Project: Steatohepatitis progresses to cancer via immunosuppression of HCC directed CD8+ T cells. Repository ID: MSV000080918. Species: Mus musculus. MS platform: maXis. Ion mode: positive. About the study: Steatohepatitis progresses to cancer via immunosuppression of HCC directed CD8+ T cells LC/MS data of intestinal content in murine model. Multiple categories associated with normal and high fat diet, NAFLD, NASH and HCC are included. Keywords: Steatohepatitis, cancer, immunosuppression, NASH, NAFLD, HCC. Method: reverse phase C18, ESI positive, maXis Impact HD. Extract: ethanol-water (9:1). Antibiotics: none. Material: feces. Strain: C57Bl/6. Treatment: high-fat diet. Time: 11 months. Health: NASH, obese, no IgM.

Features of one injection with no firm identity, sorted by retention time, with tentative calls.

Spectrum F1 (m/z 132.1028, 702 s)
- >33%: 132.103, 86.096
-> Tentatively Leucine, CC(C)CC(N)C(=O)O or a related isomer (C6H13NO2, [M+H]+). Class: Carboxylic acids and derivatives. (p = 0.53).
Fragment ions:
  86.096 C5H12N+ (loss of CH2O2)
  132.103 precursor
Chance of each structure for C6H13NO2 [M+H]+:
  Leucine, CC(C)CC(N)C(=O)O (53%)
  Isoleucine, CCC(C)C(N)C(=O)O (7%)
  none of these (40%)

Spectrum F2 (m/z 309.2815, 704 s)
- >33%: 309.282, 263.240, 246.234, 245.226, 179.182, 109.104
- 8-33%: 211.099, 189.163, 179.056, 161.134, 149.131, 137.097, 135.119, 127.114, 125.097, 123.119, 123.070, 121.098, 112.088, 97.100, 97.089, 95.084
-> Probably FA 18:2 ethyl ester, C20H36O2, as [M+H]+. (p = 0.75).
Fragment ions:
  95.084 C7H11+
  97.100 C7H13+
  123.119 C9H15+
  125.097 C8H13O+
  137.097 C9H13O+
  161.134 C12H17+
  245.226 C18H29+ (loss of C2H8O2)
  263.240 C18H31O+ (loss of C2H6O)
  309.282 precursor

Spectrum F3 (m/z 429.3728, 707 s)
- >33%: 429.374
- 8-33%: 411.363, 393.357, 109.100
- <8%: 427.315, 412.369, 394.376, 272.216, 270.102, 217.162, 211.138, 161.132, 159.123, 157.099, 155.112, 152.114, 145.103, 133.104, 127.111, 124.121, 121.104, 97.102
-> Ion formula probably C29H49O2+.

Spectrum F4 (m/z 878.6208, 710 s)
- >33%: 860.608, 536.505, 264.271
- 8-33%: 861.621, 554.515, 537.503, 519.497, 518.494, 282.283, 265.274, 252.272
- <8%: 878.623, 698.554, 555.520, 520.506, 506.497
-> A weak lead: Hex2Cer 34:1;O3, C46H87NO14, [M+H]+. (p = 0.87).
Fragment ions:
  252.272 C17H34N+
  264.271 C18H34N+
  506.497 C33H64NO2+
  518.494 C34H64NO2+
  520.506 C34H66NO2+
  536.505 C34H66NO3+
  554.515 C34H68NO4+
  698.554 C40H76NO8+
  860.608 C46H86NO13+ (loss of H2O)
  878.623 precursor

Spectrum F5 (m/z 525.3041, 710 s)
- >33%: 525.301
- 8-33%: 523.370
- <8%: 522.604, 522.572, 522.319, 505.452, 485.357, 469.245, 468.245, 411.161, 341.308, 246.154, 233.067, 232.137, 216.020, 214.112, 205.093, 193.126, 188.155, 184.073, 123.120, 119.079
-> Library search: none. No confident formula. Precursor loses C4H8 to 469.245.

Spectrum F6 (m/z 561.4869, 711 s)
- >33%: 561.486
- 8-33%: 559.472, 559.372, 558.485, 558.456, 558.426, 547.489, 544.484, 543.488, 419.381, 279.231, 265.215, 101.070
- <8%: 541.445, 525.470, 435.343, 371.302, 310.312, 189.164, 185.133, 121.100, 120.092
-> Ion formula probably C36H65O4+. A better scan would help confirm this.

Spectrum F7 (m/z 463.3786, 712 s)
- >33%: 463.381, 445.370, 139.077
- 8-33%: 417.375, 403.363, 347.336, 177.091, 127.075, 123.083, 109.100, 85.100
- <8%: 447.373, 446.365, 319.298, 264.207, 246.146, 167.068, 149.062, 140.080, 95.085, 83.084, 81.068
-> Ion formula probably C29H51O4+. (p = 0.89).
Fragment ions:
  85.100 C6H13+
  95.085 C7H11+
  127.075 C7H11O2+
  139.077 C8H11O2+
  149.062 C9H9O2+
  177.091 C11H13O2+
  417.375 C28H49O2+ (loss of CH2O2)
  445.370 C29H49O3+ (loss of H2O)
  463.381 precursor
Chance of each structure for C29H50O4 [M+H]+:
  (3beta,22R,23R,24S)-3,22,23-Trihydroxystigmastan-6-one, CCC(C(C)C)C(O)C(O)C(C)C1CCC2C3CC(=O)C4CC(O)CCC4(C)C3CCC12C (14%)
  Alpha-Tocospiro A, CC(=O)C1(O)C(C)=C(C)C(=O)C12CCC(C)(CCCC(C)CCCC(C)CCCC(C)C)O2 (13%)
  none of these (73%)

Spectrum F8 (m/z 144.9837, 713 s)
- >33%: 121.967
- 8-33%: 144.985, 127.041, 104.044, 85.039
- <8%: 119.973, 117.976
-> Ion formula probably C5H2N2NaS+. A better scan would help confirm this. Some main peaks are unassigned, so the spectrum may be mixed.

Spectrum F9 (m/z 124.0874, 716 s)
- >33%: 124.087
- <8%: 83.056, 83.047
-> Composition C6H10N3+; not identified further. A better scan would help confirm this.

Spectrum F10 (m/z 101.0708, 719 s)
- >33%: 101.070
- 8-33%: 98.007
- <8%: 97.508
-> Ion formula probably C4H9N2O+. A better scan would help confirm this.

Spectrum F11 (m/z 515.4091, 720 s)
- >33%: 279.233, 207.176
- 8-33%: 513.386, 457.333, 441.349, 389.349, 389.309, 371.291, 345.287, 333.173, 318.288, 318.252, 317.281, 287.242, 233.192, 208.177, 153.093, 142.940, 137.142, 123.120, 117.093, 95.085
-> Ion formula probably C33H55O4+. A better scan would help confirm this.

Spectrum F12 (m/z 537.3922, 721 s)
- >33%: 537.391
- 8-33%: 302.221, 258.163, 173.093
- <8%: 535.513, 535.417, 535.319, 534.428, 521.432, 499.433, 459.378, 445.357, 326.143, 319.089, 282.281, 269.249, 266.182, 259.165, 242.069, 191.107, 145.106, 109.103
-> Ion formula probably C33H54NaO4+. This ion alone may not settle the call. (p = 0.85).
Fragment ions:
  109.103 C8H13+
  173.093 C10H14NaO+
  191.107 C12H15O2+
  269.249 C17H33O2+
  537.391 precursor

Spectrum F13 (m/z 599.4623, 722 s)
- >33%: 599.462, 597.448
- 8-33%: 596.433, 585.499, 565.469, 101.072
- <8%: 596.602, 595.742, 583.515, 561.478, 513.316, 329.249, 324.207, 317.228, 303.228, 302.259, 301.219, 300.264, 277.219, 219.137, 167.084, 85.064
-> Ion formula probably C36H64NaO5+. This ion alone may not settle the call.

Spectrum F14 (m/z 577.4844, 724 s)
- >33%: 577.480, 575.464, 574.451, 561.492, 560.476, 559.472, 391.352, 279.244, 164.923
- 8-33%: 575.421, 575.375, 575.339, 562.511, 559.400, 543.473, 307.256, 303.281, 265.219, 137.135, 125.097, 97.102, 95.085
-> Ion formula probably C36H65O5+.

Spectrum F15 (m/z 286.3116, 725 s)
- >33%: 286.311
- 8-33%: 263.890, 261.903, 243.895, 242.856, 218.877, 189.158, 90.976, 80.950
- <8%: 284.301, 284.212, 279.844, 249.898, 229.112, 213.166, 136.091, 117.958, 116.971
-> Ion formula probably C18H40NO+. A better scan would help confirm this.

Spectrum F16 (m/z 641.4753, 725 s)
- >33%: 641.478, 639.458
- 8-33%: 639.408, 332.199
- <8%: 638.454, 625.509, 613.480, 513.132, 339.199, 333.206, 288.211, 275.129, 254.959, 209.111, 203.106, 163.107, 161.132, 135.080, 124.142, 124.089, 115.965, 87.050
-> Ion formula probably C40H65O6+. A better scan would help confirm this.

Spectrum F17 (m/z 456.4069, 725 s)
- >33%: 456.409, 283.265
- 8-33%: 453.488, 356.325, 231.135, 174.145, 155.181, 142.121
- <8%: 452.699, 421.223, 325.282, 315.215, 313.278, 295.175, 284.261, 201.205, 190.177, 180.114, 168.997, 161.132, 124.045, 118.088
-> Ion formula probably C27H54NO4+.

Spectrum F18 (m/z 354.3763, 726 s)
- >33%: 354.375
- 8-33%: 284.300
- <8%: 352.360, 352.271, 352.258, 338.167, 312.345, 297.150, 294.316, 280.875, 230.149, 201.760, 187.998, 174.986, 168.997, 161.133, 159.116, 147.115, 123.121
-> Ion formula probably C23H48NO+. A better scan would help confirm this.

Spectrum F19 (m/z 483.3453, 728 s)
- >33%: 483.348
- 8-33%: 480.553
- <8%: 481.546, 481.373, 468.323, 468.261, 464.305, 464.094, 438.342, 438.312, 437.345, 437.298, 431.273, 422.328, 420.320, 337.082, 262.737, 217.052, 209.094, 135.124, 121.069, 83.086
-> Ion formula probably C31H47O4+. A better scan would help confirm this.

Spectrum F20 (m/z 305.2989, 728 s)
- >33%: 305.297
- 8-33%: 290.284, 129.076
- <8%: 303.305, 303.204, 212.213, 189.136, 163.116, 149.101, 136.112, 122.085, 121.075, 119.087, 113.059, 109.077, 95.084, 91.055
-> Ion formula probably C20H37N2+. A better scan would help confirm this.

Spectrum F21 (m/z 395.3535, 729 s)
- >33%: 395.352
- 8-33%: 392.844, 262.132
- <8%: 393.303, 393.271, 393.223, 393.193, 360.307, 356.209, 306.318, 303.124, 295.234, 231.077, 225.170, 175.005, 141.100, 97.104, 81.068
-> Ion formula probably C25H47O3+. This ion alone may not settle the call.

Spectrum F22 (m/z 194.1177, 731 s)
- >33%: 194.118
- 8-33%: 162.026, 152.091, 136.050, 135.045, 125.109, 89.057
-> Ion formula probably C11H16NO2+. A better scan would help confirm this.
